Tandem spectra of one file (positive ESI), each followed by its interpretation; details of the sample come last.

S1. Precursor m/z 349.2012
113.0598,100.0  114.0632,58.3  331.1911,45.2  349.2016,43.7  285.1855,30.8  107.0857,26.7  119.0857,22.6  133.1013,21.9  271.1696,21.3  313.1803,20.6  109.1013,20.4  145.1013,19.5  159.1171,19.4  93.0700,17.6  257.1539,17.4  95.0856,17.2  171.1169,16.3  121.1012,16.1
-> Likely formula C20H28O5 ([M+H]+, ion C20H29O5+). Eluted at 8.7 min.
Annotated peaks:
  m/z 93.0700 C7H9+
  m/z 95.0856 C7H11+
  m/z 107.0857 C8H11+
  m/z 109.1013 C8H13+
  m/z 113.0598 C6H9O2+
  m/z 119.0857 C9H11+
  m/z 121.1012 C9H13+
  m/z 133.1013 C10H13+
  m/z 145.1013 C11H13+
  m/z 159.1171 C12H15+
  m/z 171.1169 C13H15+
  m/z 257.1539 C17H21O2+ (C3H8O3 lost)
  m/z 271.1696 C18H23O2+ (C2H6O3 lost)
  m/z 285.1855 C19H25O2+ (CH2O2 + H2O lost)
  m/z 313.1803 C20H25O3+ (2 H2O lost)
  m/z 331.1911 C20H27O4+ (H2O lost)
  m/z 349.2016 C20H29O5+ precursor

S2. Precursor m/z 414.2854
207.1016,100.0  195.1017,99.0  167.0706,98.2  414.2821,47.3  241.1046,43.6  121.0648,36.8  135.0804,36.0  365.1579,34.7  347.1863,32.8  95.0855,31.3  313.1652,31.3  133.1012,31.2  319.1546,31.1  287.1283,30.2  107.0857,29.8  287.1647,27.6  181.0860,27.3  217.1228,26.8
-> Likely formula C22H36O6 ([M+NH4]+, ion C22H40NO6+). Eluted at 8.9 min.
Annotated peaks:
  m/z 95.0855 C7H11+
  m/z 107.0857 C8H11+
  m/z 121.0648 C8H9O+
  m/z 133.1012 C10H13+
  m/z 135.0804 C9H11O+
  m/z 167.0706 C9H11O3+
  m/z 181.0860 C10H13O3+
  m/z 195.1017 C11H15O3+
  m/z 207.1016 C12H15O3+
  m/z 217.1228 C14H17O2+
  m/z 313.1652 C16H25O6+
  m/z 414.2821 C22H40NO6+ precursor

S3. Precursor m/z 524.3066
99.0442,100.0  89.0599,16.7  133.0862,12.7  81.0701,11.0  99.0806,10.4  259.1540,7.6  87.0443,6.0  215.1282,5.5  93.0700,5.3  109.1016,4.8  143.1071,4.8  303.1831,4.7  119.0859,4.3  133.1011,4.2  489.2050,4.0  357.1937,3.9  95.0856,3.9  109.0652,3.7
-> Likely formula C24H42O11 ([M+NH4]+, ion C24H46NO11+). Eluted at 8.3 min.
Annotated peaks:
  m/z 81.0701 C6H9+
  m/z 87.0443 C4H7O2+
  m/z 89.0599 C4H9O2+
  m/z 93.0700 C7H9+
  m/z 99.0442 C5H7O2+
  m/z 99.0806 C6H11O+
  m/z 109.1016 C8H13+
  m/z 119.0859 C9H11+
  m/z 133.0862 C6H13O3+
  m/z 133.1011 C10H13+
  m/z 143.1071 C8H15O2+
  m/z 215.1282 C11H19O4+
  m/z 259.1540 C13H23O5+

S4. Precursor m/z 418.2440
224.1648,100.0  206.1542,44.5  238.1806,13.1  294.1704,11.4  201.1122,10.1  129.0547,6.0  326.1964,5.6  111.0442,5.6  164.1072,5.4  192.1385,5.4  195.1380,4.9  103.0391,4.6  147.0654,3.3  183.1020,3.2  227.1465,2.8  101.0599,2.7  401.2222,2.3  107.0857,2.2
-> Ion formula probably C20H36NO8+. Eluted at 8.0 min.
Annotated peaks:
  m/z 103.0391 C4H7O3+
  m/z 111.0442 C6H7O2+
  m/z 129.0547 C6H9O3+
  m/z 164.1072 C10H14NO+
  m/z 192.1385 C12H18NO+
  m/z 195.1380 C12H19O2+
  m/z 201.1122 C10H17O4+
  m/z 206.1542 C13H20NO+
  m/z 224.1648 C13H22NO2+
  m/z 238.1806 C14H24NO2+
  m/z 326.1964 C17H28NO5+ (C3H8O3 lost)

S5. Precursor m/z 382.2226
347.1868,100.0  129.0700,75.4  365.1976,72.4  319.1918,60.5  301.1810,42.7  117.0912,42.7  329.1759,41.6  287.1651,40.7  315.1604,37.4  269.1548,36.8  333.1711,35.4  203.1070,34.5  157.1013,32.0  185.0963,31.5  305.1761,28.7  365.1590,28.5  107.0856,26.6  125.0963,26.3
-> Likely formula C20H28O6 ([M+NH4]+, ion C20H32NO6+). Eluted at 8.6 min.
Annotated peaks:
  m/z 107.0856 C8H11+
  m/z 117.0912 C6H13O2+
  m/z 125.0963 C8H13O+
  m/z 129.0700 C10H9+
  m/z 157.1013 C12H13+
  m/z 185.0963 C13H13O+
  m/z 203.1070 C13H15O2+
  m/z 269.1548 C18H21O2+
  m/z 287.1651 C18H23O3+ (C2H9NO3 lost)
  m/z 301.1810 C19H25O3+ (CH7NO3 lost)
  m/z 329.1759 C20H25O4+ (2 H2O + NH3 lost)

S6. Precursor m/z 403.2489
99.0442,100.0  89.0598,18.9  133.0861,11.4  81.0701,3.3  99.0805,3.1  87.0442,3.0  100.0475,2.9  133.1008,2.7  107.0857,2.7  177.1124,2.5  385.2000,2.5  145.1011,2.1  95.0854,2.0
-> By mass alone: 133.0861 C6H13O3+, 99.0442 C5H7O2+, 89.0598 C4H9O2+. Candidate ion formulas, none certain: C24H35O5+, score 0.49. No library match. Eluted at 8.5 min.

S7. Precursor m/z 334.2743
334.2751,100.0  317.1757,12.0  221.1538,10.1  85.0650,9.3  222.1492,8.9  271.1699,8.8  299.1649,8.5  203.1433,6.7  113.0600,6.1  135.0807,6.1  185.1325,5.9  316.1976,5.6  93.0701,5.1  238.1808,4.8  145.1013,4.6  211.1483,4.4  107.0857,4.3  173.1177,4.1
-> Ion formula probably C21H36NO2+. A better scan would help confirm this. Eluted at 8.6 min.
Annotated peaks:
  m/z 85.0650 C5H9O+
  m/z 93.0701 C7H9+
  m/z 107.0857 C8H11+
  m/z 113.0600 C6H9O2+
  m/z 135.0807 C9H11O+
  m/z 145.1013 C11H13+
  m/z 203.1433 C14H19O+
  m/z 221.1538 C14H21O2+
  m/z 222.1492 C13H20NO2+
  m/z 238.1808 C14H24NO2+ (C7H12 lost)
  m/z 334.2751 C21H36NO2+ precursor

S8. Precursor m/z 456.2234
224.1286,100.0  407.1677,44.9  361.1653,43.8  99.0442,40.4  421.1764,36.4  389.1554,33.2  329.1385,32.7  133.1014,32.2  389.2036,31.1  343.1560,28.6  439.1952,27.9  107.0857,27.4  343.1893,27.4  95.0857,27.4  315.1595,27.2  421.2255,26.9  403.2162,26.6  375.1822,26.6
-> Ion formula probably C22H34NO9+. Eluted at 8.1 min.
Annotated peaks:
  m/z 95.0857 C7H11+
  m/z 99.0442 C5H7O2+
  m/z 107.0857 C8H11+
  m/z 133.1014 C10H13+
  m/z 224.1286 C12H18NO3+
  m/z 315.1595 C19H23O4+
  m/z 329.1385 C19H21O5+
  m/z 361.1653 C20H25O6+ (C2H9NO3 lost)
  m/z 389.2036 C18H31NO8+•

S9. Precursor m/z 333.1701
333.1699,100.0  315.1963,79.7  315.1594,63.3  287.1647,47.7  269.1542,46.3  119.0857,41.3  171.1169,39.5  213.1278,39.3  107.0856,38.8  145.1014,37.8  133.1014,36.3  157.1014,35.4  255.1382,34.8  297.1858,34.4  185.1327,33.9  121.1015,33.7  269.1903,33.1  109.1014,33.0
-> The ion is C19H25O5+. Eluted at 8.2 min.
Annotated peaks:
  m/z 107.0856 C8H11+
  m/z 109.1014 C8H13+
  m/z 119.0857 C9H11+
  m/z 121.1015 C9H13+
  m/z 133.1014 C10H13+
  m/z 145.1014 C11H13+
  m/z 157.1014 C12H13+
  m/z 171.1169 C13H15+
  m/z 185.1327 C14H17+
  m/z 213.1278 C15H17O+
  m/z 255.1382 C17H19O2+ (C2H6O3 lost)
  m/z 269.1542 C18H21O2+ (CH2O2 + H2O lost)
  m/z 287.1647 C18H23O3+ (CH2O2 lost)
  m/z 315.1594 C19H23O4+ (H2O lost)
  m/z 333.1699 C19H25O5+ precursor

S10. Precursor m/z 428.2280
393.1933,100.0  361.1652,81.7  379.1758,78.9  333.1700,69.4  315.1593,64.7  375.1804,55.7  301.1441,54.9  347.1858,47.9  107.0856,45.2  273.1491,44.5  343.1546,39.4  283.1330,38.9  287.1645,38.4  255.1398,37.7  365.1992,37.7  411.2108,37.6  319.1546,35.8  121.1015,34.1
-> The ion is C21H34NO8+. Eluted at 8.0 min.
Annotated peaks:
  m/z 107.0856 C8H11+
  m/z 121.1015 C9H13+
  m/z 283.1330 C18H19O3+
  m/z 287.1645 C18H23O3+
  m/z 301.1441 C18H21O4+
  m/z 315.1593 C19H23O4+
  m/z 319.1546 C18H23O5+
  m/z 333.1700 C19H25O5+ (C2H9NO3 lost)
  m/z 343.1546 C20H23O5+ (CH11NO3 lost)
  m/z 347.1858 C20H27O5+ (CH7NO3 lost)
  m/z 361.1652 C20H25O6+ (CH9NO2 lost)
  m/z 375.1804 C21H27O6+ (2 H2O + NH3 lost)
  m/z 379.1758 C20H27O7+ (CH7NO lost)

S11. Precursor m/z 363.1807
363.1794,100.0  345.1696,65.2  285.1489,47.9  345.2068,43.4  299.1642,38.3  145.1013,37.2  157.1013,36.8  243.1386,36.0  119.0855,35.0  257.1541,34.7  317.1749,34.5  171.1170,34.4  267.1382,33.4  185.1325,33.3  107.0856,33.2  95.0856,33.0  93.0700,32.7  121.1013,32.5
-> Likely formula C20H26O6 ([M+H]+, ion C20H27O6+). Eluted at 8.5 min.
Annotated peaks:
  m/z 93.0700 C7H9+
  m/z 95.0856 C7H11+
  m/z 107.0856 C8H11+
  m/z 119.0855 C9H11+
  m/z 121.1013 C9H13+
  m/z 145.1013 C11H13+
  m/z 157.1013 C12H13+
  m/z 171.1170 C13H15+
  m/z 185.1325 C14H17+
  m/z 243.1386 C16H19O2+
  m/z 257.1541 C17H21O2+
  m/z 267.1382 C18H19O2+ (C2H8O4 lost)
  m/z 285.1489 C18H21O3+ (C2H6O3 lost)
  m/z 299.1642 C19H23O3+ (CH2O2 + H2O lost)
  m/z 317.1749 C19H25O4+ (CH2O2 lost)
  m/z 345.1696 C20H25O5+ (H2O lost)
  m/z 363.1794 C20H27O6+ precursor

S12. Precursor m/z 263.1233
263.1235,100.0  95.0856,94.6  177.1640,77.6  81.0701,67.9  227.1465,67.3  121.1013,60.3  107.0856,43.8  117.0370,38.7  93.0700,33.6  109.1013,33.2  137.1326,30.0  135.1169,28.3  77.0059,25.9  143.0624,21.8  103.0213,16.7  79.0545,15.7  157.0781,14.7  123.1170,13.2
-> Ion formula probably C13H24ClOS+. Eluted at 8.9 min.
Annotated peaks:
  m/z 77.0059 C2H5OS+
  m/z 79.0545 C6H7+
  m/z 81.0701 C6H9+
  m/z 93.0700 C7H9+
  m/z 95.0856 C7H11+
  m/z 103.0213 C4H7OS+
  m/z 107.0856 C8H11+
  m/z 109.1013 C8H13+
  m/z 117.0370 C5H9OS+
  m/z 121.1013 C9H13+
  m/z 123.1170 C9H15+
  m/z 135.1169 C10H15+
  m/z 137.1326 C10H17+
  m/z 143.0624 C8H12Cl+
  m/z 157.0781 C9H14Cl+
  m/z 177.1640 C13H21+ (H3ClOS lost)
  m/z 227.1465 C13H23OS+ (HCl lost)
  m/z 263.1235 C13H24ClOS+ precursor

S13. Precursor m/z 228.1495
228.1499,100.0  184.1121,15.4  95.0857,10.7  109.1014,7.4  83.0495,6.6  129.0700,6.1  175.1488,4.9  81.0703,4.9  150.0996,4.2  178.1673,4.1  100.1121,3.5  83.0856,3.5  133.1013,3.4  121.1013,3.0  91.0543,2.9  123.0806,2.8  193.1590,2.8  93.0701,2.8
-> Ion formula probably C14H18N3+. Eluted at 8.0 min.
Annotated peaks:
  m/z 81.0703 C6H9+
  m/z 83.0856 C6H11+
  m/z 91.0543 C7H7+
  m/z 93.0701 C7H9+
  m/z 95.0857 C7H11+
  m/z 100.1121 C6H14N+
  m/z 109.1014 C8H13+
  m/z 121.1013 C9H13+
  m/z 129.0700 C10H9+ (C4H9N3 lost)
  m/z 133.1013 C10H13+ (C4H5N3 lost)
  m/z 184.1121 C13H14N+ (CH4N2 lost)
  m/z 228.1499 C14H18N3+ precursor

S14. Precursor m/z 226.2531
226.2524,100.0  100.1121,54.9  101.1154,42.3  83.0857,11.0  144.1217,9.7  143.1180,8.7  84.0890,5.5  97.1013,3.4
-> Likely formula C15H31N ([M+H]+, ion C15H32N+). Eluted at 8.6 min.

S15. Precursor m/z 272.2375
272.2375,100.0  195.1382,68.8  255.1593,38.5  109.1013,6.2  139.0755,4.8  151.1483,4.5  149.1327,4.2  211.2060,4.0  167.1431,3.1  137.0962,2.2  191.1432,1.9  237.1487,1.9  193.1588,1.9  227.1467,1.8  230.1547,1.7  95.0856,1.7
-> By mass alone: 151.1483 C11H19+, 149.1327 C11H17+, 109.1013 C8H13+. No formula scored well. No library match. Eluted at 8.6 min.

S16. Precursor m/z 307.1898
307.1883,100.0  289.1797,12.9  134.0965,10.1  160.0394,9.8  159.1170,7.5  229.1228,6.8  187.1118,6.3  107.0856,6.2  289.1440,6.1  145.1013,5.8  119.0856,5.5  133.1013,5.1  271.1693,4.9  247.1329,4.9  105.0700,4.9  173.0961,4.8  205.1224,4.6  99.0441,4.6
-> Neutral losses: H2O to 289.1797, 2 H2O to 271.1693. By mass alone: 159.1170 C12H15+, 145.1013 C11H13+, 134.0965 C9H12N+, 133.1013 C10H13+, 119.0856 C9H11+, 107.0856 C8H11+, 105.0700 C8H9+, 99.0441 C5H7O2+. No formula scored well. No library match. Eluted at 8.1 min.

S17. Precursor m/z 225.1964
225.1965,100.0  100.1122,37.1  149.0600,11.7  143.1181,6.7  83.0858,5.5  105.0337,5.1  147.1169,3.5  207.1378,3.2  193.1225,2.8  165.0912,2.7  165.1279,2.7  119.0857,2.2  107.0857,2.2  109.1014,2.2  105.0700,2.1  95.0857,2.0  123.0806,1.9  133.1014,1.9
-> Tentatively Dicyclohexylurea, O=C(NC1CCCCC1)NC1CCCCC1 or a related isomer (C13H24N2O, [M+H]+). Eluted at 8.7 min.
Chance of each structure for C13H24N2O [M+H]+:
  0.23 Dicyclohexylurea, O=C(NC1CCCCC1)NC1CCCCC1
  0.77 none of these
Annotated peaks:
  m/z 83.0858 C6H11+
  m/z 95.0857 C7H11+
  m/z 100.1122 C6H14N+
  m/z 105.0337 C7H5O+
  m/z 105.0700 C8H9+
  m/z 107.0857 C8H11+
  m/z 109.1014 C8H13+
  m/z 119.0857 C9H11+
  m/z 123.0806 C8H11O+
  m/z 133.1014 C10H13+ (C3H12N2O lost)
  m/z 143.1181 C7H15N2O+ (C6H10 lost)
  m/z 147.1169 C11H15+ (C2H10N2O lost)
  m/z 165.1279 C11H17O+ (C2H8N2 lost)
  m/z 225.1965 C13H25N2O+ precursor

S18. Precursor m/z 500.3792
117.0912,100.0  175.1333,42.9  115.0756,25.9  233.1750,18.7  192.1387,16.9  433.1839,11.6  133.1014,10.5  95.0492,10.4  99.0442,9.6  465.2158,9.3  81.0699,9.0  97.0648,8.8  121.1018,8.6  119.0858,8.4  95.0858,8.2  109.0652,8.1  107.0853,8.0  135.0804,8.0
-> Likely PPG (8), CC(O)COC(C)COC(C)COC(C)COC(C)COC(C)COC(C)COC(C)CO or a close isomer (C24H50O9, [M+NH4]+). Eluted at 8.0 min.
Chance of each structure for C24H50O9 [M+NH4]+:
  0.21 PPG (8), CC(O)COC(C)COC(C)COC(C)COC(C)COC(C)COC(C)COC(C)CO
  0.79 none of these
Annotated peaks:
  m/z 81.0699 C6H9+
  m/z 95.0492 C6H7O+
  m/z 95.0858 C7H11+
  m/z 97.0648 C6H9O+
  m/z 99.0442 C5H7O2+
  m/z 107.0853 C8H11+
  m/z 109.0652 C7H9O+
  m/z 115.0756 C6H11O2+
  m/z 117.0912 C6H13O2+
  m/z 119.0858 C9H11+
  m/z 121.1018 C9H13+
  m/z 133.1014 C10H13+
  m/z 135.0804 C9H11O+
  m/z 175.1333 C9H19O3+
  m/z 192.1387 C12H18NO+
  m/z 233.1750 C12H25O4+

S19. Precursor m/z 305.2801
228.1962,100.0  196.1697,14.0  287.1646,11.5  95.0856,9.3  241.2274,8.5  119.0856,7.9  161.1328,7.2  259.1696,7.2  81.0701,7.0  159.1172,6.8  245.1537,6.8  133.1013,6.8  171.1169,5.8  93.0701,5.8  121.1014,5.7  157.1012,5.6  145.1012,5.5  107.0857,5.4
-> Ion formula probably C16H37N2O3+. Another ion of the same compound would help confirm this. Eluted at 8.7 min.
Annotated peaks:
  m/z 81.0701 C6H9+
  m/z 93.0701 C7H9+
  m/z 95.0856 C7H11+
  m/z 107.0857 C8H11+
  m/z 119.0856 C9H11+
  m/z 121.1014 C9H13+
  m/z 133.1013 C10H13+
  m/z 145.1012 C11H13+
  m/z 159.1172 C12H15+
  m/z 161.1328 C12H17+
  m/z 228.1962 C13H26NO2+ (C3H11NO lost)
  m/z 241.2274 C14H29N2O+ (C2H8O2 lost)

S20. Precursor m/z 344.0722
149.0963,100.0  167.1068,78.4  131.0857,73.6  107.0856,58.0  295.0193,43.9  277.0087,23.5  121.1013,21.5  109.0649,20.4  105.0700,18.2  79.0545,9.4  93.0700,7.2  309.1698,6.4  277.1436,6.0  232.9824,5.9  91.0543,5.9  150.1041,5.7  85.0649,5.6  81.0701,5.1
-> By mass alone: 131.0857 C10H11+, 121.1013 C9H13+, 109.0649 C7H9O+, 107.0856 C8H11+, 105.0700 C8H9+, 93.0700 C7H9+, 91.0543 C7H7+, 85.0649 C5H9O+, 81.0701 C6H9+, 79.0545 C6H7+. Candidate ion formulas, none certain: C15H19ClNO4S+, score 0.10. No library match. Eluted at 8.2 min.

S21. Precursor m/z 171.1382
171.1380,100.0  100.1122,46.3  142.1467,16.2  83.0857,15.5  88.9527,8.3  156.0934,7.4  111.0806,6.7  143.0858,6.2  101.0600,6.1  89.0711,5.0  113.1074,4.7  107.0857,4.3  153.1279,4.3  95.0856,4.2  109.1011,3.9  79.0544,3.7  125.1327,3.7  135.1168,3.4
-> Likely formula C10H18O2 ([M+H]+, ion C10H19O2+). Eluted at 8.8 min.

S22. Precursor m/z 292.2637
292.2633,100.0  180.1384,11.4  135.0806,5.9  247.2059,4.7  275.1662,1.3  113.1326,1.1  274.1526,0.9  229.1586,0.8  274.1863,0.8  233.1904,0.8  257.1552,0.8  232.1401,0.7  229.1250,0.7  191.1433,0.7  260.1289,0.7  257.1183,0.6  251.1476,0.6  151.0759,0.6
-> Likely formula C19H33NO ([M+H]+, ion C19H34NO+). Eluted at 8.5 min.
Annotated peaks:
  m/z 113.1326 C8H17+
  m/z 135.0806 C9H11O+
  m/z 180.1384 C11H18NO+
  m/z 191.1433 C13H19O+
  m/z 233.1904 C16H25O+ (C3H9N lost)
  m/z 247.2059 C17H27O+ (C2H7N lost)
  m/z 292.2633 C19H34NO+ precursor

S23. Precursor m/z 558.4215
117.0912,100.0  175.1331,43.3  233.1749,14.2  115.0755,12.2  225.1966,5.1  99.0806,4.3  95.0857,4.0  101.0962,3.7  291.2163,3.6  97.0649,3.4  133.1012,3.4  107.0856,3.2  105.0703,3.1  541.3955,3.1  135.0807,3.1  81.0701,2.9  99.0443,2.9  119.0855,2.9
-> [M+NH4]+ of C27H56O10; best candidate, uncertain: PPG (9), CC(O)COC(C)COC(C)COC(C)COC(C)COC(C)COC(C)COC(C)COC(C)CO. Class: Organooxygen compounds. Eluted at 8.6 min.
Chance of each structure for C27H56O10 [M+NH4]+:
  0.65 PPG (9), CC(O)COC(C)COC(C)COC(C)COC(C)COC(C)COC(C)COC(C)COC(C)CO
  0.35 none of these
Annotated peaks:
  m/z 95.0857 C7H11+
  m/z 99.0806 C6H11O+
  m/z 115.0755 C6H11O2+
  m/z 117.0912 C6H13O2+
  m/z 175.1331 C9H19O3+
  m/z 233.1749 C12H25O4+

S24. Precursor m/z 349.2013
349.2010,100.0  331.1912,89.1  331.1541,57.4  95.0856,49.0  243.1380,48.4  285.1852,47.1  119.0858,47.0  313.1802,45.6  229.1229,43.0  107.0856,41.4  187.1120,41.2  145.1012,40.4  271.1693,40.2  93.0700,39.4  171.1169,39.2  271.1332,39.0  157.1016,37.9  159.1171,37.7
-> Likely formula C20H28O5 ([M+H]+, ion C20H29O5+). Eluted at 8.0 min.
Annotated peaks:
  m/z 93.0700 C7H9+
  m/z 95.0856 C7H11+
  m/z 107.0856 C8H11+
  m/z 119.0858 C9H11+
  m/z 145.1012 C11H13+
  m/z 157.1016 C12H13+
  m/z 159.1171 C12H15+
  m/z 171.1169 C13H15+
  m/z 187.1120 C13H15O+
  m/z 229.1229 C15H17O2+
  m/z 243.1380 C16H19O2+
  m/z 271.1332 C17H19O3+ (C3H10O2 lost)
  m/z 271.1693 C18H23O2+ (C2H6O3 lost)
  m/z 285.1852 C19H25O2+ (CH2O2 + H2O lost)
  m/z 313.1802 C20H25O3+ (2 H2O lost)
  m/z 331.1912 C20H27O4+ (H2O lost)
  m/z 349.2010 C20H29O5+ precursor

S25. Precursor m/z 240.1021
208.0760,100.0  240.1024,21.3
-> Likely formula C15H13NO2 ([M+H]+, ion C15H14NO2+). Eluted at 8.8 min.
Annotated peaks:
  m/z 208.0760 C14H10NO+ (CH4O lost)
  m/z 240.1024 C15H14NO2+ precursor

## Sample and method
Source given for the study: environmental samples
Acquired on: Q Exactive
Study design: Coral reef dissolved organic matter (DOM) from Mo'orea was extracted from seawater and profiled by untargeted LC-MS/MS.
Method: Q Exactive LC-MS/MS, PPL extract
Material: seawater DOM (PPL extract)
Setting: coral reef, Mo'orea
Project: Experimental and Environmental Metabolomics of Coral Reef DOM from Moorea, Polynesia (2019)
